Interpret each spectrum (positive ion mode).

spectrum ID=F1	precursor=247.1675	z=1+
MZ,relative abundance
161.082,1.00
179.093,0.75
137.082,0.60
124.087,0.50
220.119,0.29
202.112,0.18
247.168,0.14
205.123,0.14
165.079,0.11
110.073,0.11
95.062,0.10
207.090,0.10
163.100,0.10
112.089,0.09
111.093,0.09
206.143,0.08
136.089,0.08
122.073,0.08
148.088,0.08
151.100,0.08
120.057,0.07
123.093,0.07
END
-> By mass alone: 161.082 C8H9N4+, 137.082 C6H9N4+, 124.087 C6H10N3+. Formula: undetermined. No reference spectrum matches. Retention 7.0 min.

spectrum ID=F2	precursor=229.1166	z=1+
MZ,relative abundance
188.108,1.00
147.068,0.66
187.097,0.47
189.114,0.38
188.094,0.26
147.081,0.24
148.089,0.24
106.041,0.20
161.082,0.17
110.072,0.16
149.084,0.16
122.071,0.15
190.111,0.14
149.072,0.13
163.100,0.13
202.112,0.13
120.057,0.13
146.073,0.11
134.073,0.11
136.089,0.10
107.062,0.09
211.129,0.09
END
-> By mass alone: 161.082 C8H9N4+, 122.071 C6H8N3+. Formula: undetermined. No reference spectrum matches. Retention 7.0 min.

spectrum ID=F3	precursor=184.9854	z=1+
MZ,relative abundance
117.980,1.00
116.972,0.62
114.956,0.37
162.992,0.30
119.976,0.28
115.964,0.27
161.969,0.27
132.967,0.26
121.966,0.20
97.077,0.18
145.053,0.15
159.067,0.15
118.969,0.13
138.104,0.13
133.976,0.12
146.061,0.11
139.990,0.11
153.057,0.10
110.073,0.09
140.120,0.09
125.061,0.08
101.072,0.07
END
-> Reads as inorganic or metal-containing ion. Retention 7.1 min.

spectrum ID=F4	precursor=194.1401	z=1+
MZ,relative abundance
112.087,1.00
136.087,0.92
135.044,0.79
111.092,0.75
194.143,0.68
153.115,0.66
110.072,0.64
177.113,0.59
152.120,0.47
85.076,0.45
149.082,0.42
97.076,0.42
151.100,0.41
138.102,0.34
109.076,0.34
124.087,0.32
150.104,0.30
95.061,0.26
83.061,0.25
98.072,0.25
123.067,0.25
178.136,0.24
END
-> Precursor loses NH3 to 177.113, C2H7N to 149.082. By mass alone: 149.082 C7H9N4+, 138.102 C7H12N3+, 136.087 C7H10N3+, 124.087 C6H10N3+, 112.087 C5H10N3+, 111.092 C6H11N2+, 110.072 C5H8N3+, 109.076 C6H9N2+, 98.072 C4H8N3+, 97.076 C5H9N2+, 95.061 C5H7N2+, 85.076 C4H9N2+, 83.061 C4H7N2+. Commonly read as 110.072 (histidine immonium), though other structures fit. Formula: undetermined. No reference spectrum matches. Retention 7.1 min.

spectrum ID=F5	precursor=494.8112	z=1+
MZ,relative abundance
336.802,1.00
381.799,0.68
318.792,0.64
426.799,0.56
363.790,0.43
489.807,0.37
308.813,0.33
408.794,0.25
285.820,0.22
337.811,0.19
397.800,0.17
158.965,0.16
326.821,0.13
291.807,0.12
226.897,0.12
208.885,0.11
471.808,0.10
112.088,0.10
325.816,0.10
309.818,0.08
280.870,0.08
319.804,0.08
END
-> Reads as inorganic or metal-containing ion. Retention 7.1 min.

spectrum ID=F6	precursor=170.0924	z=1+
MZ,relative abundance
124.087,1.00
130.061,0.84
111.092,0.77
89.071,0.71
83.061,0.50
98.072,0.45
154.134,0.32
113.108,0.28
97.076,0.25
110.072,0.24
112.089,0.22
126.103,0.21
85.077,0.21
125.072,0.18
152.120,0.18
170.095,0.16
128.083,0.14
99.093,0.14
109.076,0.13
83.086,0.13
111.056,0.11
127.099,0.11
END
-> C7H12N3O2+; most likely C7H11N3O2 as [M+H]+. No structure assigned. Retention 7.2 min.
Assigned peaks: 83.061 = C4H7N2+; 83.086 = C6H11+; 85.077 = C4H9N2+; 89.071 = C3H9N2O+; 97.076 = C5H9N2+; 98.072 = C4H8N3+; 109.076 = C6H9N2+; 110.072 = C5H8N3+; 111.056 = C5H7N2O+; 111.092 = C6H11N2+; 124.087 = C6H10N3+; 126.103 = C6H12N3+; 130.061 = C4H8N3O2+

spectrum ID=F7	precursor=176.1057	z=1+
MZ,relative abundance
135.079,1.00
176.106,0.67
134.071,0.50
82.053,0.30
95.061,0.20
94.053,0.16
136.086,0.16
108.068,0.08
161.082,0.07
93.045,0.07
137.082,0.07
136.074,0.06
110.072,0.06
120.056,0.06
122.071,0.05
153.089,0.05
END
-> By mass alone: 161.082 C8H9N4+, 137.082 C6H9N4+, 134.071 C7H8N3+, 122.071 C6H8N3+, 120.056 C6H6N3+, 110.072 C5H8N3+. Formula: undetermined. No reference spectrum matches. Retention 7.2 min.

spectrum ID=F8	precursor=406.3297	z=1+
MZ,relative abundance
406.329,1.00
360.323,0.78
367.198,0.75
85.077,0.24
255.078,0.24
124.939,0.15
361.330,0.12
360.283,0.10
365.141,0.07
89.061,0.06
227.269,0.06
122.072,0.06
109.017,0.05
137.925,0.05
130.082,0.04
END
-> Best ion formula, uncertain: C23H45NNaO3+. This scan alone may not settle the call. Retention 7.2 min.

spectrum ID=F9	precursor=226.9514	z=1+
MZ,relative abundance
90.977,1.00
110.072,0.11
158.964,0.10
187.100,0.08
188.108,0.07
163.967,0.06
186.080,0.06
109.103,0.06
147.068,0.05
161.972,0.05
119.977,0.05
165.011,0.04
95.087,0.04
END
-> Likely salt cluster ion: C3HO4F3Na3+. This scan alone may not settle the call. Retention 7.2 min.

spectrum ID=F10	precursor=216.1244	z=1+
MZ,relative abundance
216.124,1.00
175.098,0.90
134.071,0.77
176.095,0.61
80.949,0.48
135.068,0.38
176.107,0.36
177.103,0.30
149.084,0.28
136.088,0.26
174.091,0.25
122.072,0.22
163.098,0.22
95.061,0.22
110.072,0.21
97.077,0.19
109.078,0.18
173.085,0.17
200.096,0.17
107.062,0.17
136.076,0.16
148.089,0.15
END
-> Best ion formula, uncertain: C11H14N5+. This spectrum alone may not be enough to confirm it. Retention 7.2 min.

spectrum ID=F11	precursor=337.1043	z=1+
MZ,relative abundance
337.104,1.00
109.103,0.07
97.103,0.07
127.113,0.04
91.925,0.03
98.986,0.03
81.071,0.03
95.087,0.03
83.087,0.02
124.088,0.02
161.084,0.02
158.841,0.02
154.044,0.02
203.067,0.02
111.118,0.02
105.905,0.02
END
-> Best ion formula, uncertain: C18H18NaO5+. This scan alone may not settle the call. Retention 7.3 min.

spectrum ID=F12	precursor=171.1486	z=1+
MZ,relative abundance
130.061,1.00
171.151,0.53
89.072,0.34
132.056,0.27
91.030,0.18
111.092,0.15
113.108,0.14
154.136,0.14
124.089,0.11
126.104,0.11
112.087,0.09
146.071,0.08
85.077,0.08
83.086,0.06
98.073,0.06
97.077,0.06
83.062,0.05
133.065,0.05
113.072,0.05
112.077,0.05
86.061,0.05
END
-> By mass alone: 113.108 C6H13N2+, 112.087 C5H10N3+, 111.092 C6H11N2+, 85.077 C4H9N2+, 83.086 C6H11+. Formula: undetermined. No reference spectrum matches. Retention 7.3 min.

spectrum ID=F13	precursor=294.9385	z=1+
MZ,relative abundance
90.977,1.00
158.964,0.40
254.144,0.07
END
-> Reads as inorganic or metal-containing ion. Retention 7.3 min.

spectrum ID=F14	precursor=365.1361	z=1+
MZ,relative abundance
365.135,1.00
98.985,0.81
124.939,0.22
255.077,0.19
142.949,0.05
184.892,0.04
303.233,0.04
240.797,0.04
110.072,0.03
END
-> Tentatively Di(propylene glycol) dibenzoate, CC(COCC(C)OC(=O)c1ccccc1)OC(=O)c1ccccc1 or a related isomer (C20H22O5, [M+Na]+). Another ion of the same compound would help confirm this. Retention 7.3 min.

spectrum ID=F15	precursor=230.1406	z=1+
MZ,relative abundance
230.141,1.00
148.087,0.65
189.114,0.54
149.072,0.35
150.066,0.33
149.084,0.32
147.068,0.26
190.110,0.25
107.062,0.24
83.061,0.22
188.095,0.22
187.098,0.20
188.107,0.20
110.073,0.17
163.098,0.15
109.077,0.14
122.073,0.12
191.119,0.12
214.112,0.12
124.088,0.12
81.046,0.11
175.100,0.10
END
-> Best ion formula, uncertain: C12H16N5+. Another ion of the same compound would help confirm this. Retention 7.3 min.

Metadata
Species named by the depositors: Bike
Acquired on: Q Exactive
Preparation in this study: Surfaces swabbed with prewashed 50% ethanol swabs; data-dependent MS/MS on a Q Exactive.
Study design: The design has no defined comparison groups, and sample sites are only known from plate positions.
Extract: 50% ethanol swab
Material: swab of bike, helmet or lock surface
Setting: bike and helmet surfaces
Dataset: Wide MS Course Human Habitat Group 1
MassIVE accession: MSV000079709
